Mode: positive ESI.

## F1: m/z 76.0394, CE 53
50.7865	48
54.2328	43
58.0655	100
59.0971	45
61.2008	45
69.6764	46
Tentative composition C2H6NO2+. This scan alone may not settle the call. Much of the strong signal is not assigned to this ion. Elutes at 32.8 min.

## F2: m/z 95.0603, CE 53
54.0342	100 C3H4N+
55.0419	2
The ion is C5H7N2+. Elutes at 32.8 min.

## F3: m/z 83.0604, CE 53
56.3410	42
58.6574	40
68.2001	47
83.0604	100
The ion is C4H7N2+. This scan alone may not settle the call. Much of the strong signal is not assigned to this ion. Elutes at 32.8 min.

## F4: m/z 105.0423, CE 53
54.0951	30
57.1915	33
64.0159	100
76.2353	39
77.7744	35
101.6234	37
The ion is C4H6N2Na+. This ion alone may not settle the call. Much of the strong signal is not assigned to this ion. Elutes at 32.8 min.

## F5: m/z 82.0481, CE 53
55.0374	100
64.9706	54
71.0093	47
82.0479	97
The ion is C4H5N2+. The selected precursor is its M+1 isotope peak. Elutes at 32.7 min.

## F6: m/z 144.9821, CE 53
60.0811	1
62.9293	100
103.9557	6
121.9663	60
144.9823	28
Likely inorganic or metal-containing ion. Elutes at 32.8 min.

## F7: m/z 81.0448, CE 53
53.0016	2
53.9979	46
54.0343	100 C3H4N+
60.0055	2
81.0448	59 C4H5N2+ (precursor)
The ion is C4H5N2+. This scan alone may not settle the call. Elutes at 32.8 min.
Candidates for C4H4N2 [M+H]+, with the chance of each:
0.14 Pyrimidine, c1cncnc1
0.08 Pyrazine, c1cnccn1
0.78 not listed

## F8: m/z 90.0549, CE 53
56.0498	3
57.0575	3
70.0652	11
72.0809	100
The ion is C3H8NO2+. Much of the strong signal is not assigned to this ion. The spectrum may be mixed. Elutes at 32.8 min.

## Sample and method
Acquired on: Thermo Q Exactive Orbitrap
Sample: run type: pooled QC; sample source: Quality Control; material: Duodenum; treatment group: Quality Control; chromatography: HILIC; Merck SeQuant ZIC-HILIC (150 x 2.1 mm, 5 µm)
Project: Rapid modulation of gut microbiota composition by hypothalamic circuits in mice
